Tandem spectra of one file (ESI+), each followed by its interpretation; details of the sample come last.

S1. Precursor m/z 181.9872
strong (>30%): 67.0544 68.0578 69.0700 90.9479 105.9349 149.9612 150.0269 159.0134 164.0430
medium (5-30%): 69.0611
Reads as inorganic or metal-containing ion. This scan alone may not settle the call. Eluted at 4.2 min.

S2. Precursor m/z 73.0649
strong (>30%): 55.0545 [C4H7+] 73.0649 [C4H9O+ (precursor)]
weak (<5%): 53.0389
Ion C4H9O+, likely [M+H]+ of C4H8O; structure open. Class: Organooxygen compounds. Eluted at 4.2 min.
Ranked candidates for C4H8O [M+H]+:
- Butanone, CCC(C)=O, p=0.47
- 2-methylpropanal, CC(C)C=O, p=0.11
- none of these, p=0.42

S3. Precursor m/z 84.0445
strong (>30%): 56.0498 [C3H6N+] 84.0446 [C4H6NO+ (precursor)]
weak (<5%): 67.0544
Ion C4H6NO+, likely [M+H]+ of C4H5NO; structure open. Eluted at 4.2 min.

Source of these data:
MS platform: Q Exactive HF
Setting: river, Luxembourg monitoring
Method: LC-HRMS Q Exactive HF, positive mode
Material: river surface water
Extract: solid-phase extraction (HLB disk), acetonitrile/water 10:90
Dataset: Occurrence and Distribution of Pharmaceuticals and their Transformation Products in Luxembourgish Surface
